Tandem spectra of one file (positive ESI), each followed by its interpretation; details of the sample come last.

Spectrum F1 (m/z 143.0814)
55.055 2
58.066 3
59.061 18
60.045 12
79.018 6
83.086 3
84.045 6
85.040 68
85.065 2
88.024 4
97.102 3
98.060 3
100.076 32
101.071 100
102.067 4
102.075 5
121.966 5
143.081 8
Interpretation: Small ions: 101.071 C4H9N2O+, 100.076 C5H10NO+, 85.040 C3H5N2O+, 84.045 C4H6NO+, 60.045 C2H6NO+, 59.061 C2H7N2+. Observed at 16.0 min.

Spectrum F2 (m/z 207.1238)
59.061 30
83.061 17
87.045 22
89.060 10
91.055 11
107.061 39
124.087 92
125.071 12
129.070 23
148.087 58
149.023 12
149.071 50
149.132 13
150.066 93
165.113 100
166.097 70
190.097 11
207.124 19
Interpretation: Small ions: 166.097 C8H12N3O+, 149.132 C11H17+, 148.087 C8H10N3+, 124.087 C6H10N3+, 107.061 C6H7N2+, 89.060 C4H9O2+, 87.045 C4H7O2+, 83.061 C4H7N2+, 59.061 C2H7N2+. Observed at 16.1 min.

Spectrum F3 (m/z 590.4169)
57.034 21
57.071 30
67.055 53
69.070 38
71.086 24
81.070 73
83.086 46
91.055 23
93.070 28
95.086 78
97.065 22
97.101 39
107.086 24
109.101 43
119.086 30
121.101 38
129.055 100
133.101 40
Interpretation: Small ions: 133.101 C10H13+, 121.101 C9H13+, 119.086 C9H11+, 109.101 C8H13+, 107.086 C8H11+, 97.101 C7H13+, 97.065 C6H9O+, 95.086 C7H11+, 93.070 C7H9+, 91.055 C7H7+, 83.086 C6H11+, 81.070 C6H9+, 71.086 C5H11+, 69.070 C5H9+, 67.055 C5H7+, 57.071 C4H9+, 57.034 C3H5O+. Commonly read as 91.055 (benzyl or tropylium), though other structures fit. Observed at 16.1 min.

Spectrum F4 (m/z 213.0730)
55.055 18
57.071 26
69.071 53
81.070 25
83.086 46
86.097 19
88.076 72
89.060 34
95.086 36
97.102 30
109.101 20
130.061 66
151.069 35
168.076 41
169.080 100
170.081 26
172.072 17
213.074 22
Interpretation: Small ions: 172.072 C6H10N3O3+, 168.076 C7H10N3O2+, 89.060 C4H9O2+, 83.086 C6H11+, 81.070 C6H9+, 69.071 C5H9+, 57.071 C4H9+, 55.055 C4H7+. Commonly read as 89.060 (polyethylene glycol unit), though other structures fit. Observed at 16.1 min.

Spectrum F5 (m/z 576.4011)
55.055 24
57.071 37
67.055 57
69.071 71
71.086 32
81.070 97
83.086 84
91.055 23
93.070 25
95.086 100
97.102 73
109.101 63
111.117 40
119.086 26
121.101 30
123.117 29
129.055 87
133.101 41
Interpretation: Small ions: 133.101 C10H13+, 123.117 C9H15+, 121.101 C9H13+, 119.086 C9H11+, 111.117 C8H15+, 109.101 C8H13+, 97.102 C7H13+, 95.086 C7H11+, 93.070 C7H9+, 91.055 C7H7+, 83.086 C6H11+, 81.070 C6H9+, 71.086 C5H11+, 69.071 C5H9+, 67.055 C5H7+, 57.071 C4H9+, 55.055 C4H7+. Commonly read as 91.055 (benzyl or tropylium), though other structures fit. Observed at 16.1 min.

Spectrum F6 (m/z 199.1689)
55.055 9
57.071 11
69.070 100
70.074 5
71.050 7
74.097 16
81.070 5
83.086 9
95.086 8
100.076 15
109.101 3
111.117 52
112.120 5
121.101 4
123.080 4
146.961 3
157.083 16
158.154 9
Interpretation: Small ions: 111.117 C8H15+, 95.086 C7H11+, 83.086 C6H11+, 71.050 C4H7O+, 69.070 C5H9+, 57.071 C4H9+, 55.055 C4H7+. Observed at 16.1 min.

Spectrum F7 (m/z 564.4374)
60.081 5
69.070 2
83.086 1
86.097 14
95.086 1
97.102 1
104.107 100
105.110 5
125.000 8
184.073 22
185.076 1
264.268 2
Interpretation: Small ions: 104.107 C5H14NO+, 86.097 C5H12N+, 60.081 C3H10N+. Commonly read as 104.107 (choline), though other structures fit. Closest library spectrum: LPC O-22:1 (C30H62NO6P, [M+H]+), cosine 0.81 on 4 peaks; too weak to name it. Observed at 16.1 min.

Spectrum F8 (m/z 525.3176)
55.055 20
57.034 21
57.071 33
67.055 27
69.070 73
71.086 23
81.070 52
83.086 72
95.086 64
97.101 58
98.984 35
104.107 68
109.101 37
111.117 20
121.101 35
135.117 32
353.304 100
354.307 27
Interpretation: Small ions: 135.117 C10H15+, 121.101 C9H13+, 111.117 C8H15+, 109.101 C8H13+, 104.107 C5H14NO+, 97.101 C7H13+, 95.086 C7H11+, 83.086 C6H11+, 81.070 C6H9+, 71.086 C5H11+, 69.070 C5H9+, 67.055 C5H7+, 57.071 C4H9+, 57.034 C3H5O+, 55.055 C4H7+. Commonly read as 104.107 (choline), though other structures fit. Observed at 16.1 min.

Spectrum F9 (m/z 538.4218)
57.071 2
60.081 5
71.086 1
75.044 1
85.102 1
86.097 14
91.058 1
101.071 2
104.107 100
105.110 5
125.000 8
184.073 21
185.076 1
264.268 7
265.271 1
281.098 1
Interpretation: Small ions: 104.107 C5H14NO+, 86.097 C5H12N+. Commonly read as 104.107 (choline), though other structures fit. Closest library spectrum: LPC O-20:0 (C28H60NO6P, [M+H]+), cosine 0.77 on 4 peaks; too weak to name it. Observed at 16.1 min.

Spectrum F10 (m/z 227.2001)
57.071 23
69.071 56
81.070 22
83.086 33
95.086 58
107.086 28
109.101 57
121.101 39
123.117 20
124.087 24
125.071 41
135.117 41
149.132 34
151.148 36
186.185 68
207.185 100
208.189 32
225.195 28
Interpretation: Small ions: 151.148 C11H19+, 123.117 C9H15+, 109.101 C8H13+, 95.086 C7H11+, 83.086 C6H11+, 81.070 C6H9+, 69.071 C5H9+, 57.071 C4H9+. Observed at 16.2 min.

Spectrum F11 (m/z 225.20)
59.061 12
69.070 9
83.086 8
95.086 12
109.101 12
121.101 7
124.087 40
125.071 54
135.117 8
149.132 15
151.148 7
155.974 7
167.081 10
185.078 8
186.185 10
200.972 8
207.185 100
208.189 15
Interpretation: No annotation. Observed at 16.2 min.

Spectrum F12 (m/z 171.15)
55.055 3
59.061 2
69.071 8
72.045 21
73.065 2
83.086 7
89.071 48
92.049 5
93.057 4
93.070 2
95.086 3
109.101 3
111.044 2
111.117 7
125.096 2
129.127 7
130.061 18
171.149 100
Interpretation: Small ions: 111.117 C8H15+, 109.101 C8H13+, 95.086 C7H11+, 89.071 C3H9N2O+, 83.086 C6H11+, 72.045 C3H6NO+, 69.071 C5H9+, 55.055 C4H7+. Observed at 16.2 min.

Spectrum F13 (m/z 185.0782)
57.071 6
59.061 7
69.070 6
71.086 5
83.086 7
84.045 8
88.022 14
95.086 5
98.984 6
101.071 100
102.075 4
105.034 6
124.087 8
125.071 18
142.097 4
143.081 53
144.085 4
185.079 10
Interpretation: Small ions: 143.081 C6H11N2O2+, 124.087 C6H10N3+, 83.086 C6H11+, 71.086 C5H11+, 69.070 C5H9+, 57.071 C4H9+. Observed at 16.2 min.

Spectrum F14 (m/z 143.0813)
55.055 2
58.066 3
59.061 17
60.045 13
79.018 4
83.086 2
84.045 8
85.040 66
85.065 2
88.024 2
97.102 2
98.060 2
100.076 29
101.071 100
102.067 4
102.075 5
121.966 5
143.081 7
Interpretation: Small ions: 101.071 C4H9N2O+, 100.076 C5H10NO+, 85.040 C3H5N2O+, 84.045 C4H6NO+, 60.045 C2H6NO+, 59.061 C2H7N2+. Observed at 16.2 min.

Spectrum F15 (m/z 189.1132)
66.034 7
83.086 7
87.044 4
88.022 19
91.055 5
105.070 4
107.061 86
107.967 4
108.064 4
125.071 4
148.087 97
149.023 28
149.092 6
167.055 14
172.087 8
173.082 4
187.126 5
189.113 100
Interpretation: Small ions: 172.087 C10H10N3+, 148.087 C8H10N3+, 107.061 C6H7N2+, 83.086 C6H11+, 66.034 C4H4N+. Observed at 16.2 min.

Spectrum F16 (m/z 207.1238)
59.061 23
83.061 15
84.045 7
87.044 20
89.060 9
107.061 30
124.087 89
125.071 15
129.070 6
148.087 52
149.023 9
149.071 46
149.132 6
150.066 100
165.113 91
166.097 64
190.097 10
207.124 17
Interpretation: Small ions: 166.097 C8H12N3O+, 150.066 C7H8N3O+, 148.087 C8H10N3+, 124.087 C6H10N3+, 107.061 C6H7N2+, 89.060 C4H9O2+, 87.044 C4H7O2+, 84.045 C4H6NO+, 83.061 C4H7N2+, 59.061 C2H7N2+. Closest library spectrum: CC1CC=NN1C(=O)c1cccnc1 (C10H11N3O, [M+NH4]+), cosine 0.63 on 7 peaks; too weak to name it. Observed at 16.3 min.

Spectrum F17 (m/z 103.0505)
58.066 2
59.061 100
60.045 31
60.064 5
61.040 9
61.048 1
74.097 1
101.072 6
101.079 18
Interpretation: Small ions: 60.045 C2H6NO+, 59.061 C2H7N2+. Observed at 16.3 min.

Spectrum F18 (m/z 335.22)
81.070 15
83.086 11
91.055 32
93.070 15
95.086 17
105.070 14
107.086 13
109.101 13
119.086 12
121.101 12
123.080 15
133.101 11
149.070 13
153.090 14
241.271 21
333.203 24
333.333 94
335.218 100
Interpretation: Small ions: 133.101 C10H13+, 121.101 C9H13+, 119.086 C9H11+, 109.101 C8H13+, 107.086 C8H11+, 105.070 C8H9+, 95.086 C7H11+, 93.070 C7H9+, 91.055 C7H7+, 83.086 C6H11+, 81.070 C6H9+. Commonly read as 91.055 (benzyl or tropylium), though other structures fit. Observed at 16.3 min.

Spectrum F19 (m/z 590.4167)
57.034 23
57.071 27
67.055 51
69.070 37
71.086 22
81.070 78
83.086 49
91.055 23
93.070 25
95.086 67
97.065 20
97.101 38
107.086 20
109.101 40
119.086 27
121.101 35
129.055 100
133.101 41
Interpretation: Small ions: 133.101 C10H13+, 121.101 C9H13+, 119.086 C9H11+, 109.101 C8H13+, 107.086 C8H11+, 97.101 C7H13+, 97.065 C6H9O+, 95.086 C7H11+, 93.070 C7H9+, 91.055 C7H7+, 83.086 C6H11+, 81.070 C6H9+, 71.086 C5H11+, 69.070 C5H9+, 67.055 C5H7+, 57.071 C4H9+, 57.034 C3H5O+. Commonly read as 91.055 (benzyl or tropylium), though other structures fit. Observed at 16.3 min.

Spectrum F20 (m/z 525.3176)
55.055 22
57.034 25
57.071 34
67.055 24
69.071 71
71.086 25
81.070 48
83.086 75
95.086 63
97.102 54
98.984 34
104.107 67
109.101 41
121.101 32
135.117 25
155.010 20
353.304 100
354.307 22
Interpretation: Small ions: 135.117 C10H15+, 121.101 C9H13+, 109.101 C8H13+, 104.107 C5H14NO+, 97.102 C7H13+, 95.086 C7H11+, 83.086 C6H11+, 81.070 C6H9+, 71.086 C5H11+, 69.071 C5H9+, 67.055 C5H7+, 57.071 C4H9+, 57.034 C3H5O+, 55.055 C4H7+. Commonly read as 104.107 (choline), though other structures fit. Observed at 16.3 min.

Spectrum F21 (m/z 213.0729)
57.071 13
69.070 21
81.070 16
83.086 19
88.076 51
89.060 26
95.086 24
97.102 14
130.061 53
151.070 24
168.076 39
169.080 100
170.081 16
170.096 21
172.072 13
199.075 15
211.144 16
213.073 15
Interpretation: Small ions: 172.072 C6H10N3O3+, 168.076 C7H10N3O2+, 89.060 C4H9O2+, 83.086 C6H11+, 81.070 C6H9+, 69.070 C5H9+, 57.071 C4H9+. Commonly read as 89.060 (polyethylene glycol unit), though other structures fit. Observed at 16.3 min.

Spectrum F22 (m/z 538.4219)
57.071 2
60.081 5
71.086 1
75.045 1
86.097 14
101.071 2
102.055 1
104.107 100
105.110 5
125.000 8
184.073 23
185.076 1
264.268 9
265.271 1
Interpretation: Small ions: 104.107 C5H14NO+, 86.097 C5H12N+, 60.081 C3H10N+. Commonly read as 104.107 (choline), though other structures fit. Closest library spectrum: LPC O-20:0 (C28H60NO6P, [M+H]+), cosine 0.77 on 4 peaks; too weak to name it. Observed at 16.3 min.

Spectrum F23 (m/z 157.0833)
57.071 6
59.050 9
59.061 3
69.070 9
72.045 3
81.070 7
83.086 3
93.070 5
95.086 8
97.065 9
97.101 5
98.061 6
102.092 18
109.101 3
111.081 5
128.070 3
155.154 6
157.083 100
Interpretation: Small ions: 98.061 C5H8NO+, 59.050 C3H7O+, 57.071 C4H9+. Observed at 16.3 min.

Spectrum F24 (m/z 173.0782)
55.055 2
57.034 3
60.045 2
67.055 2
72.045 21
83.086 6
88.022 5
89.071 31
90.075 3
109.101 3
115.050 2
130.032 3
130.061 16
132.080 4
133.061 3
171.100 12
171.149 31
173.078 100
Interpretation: Small ions: 115.050 C4H7N2O2+. Observed at 16.4 min.

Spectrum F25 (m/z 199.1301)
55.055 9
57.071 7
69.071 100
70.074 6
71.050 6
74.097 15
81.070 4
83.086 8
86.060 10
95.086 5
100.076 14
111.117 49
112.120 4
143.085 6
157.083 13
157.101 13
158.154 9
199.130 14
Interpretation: Small ions: 57.071 C4H9+. Observed at 16.4 min.

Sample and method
Species: Nostoc punctiforme
Acquired on: Q Exactive
Preparation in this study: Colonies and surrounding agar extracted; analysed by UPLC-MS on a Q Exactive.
Medium: BG110 agar (no nitrogen)
Extract: colony and surrounding agar
Genotype: wild type
Strain: ATCC 29133 (PCC 73102)
Data set: Nostoc punctiforme ATCC 29133
Accession: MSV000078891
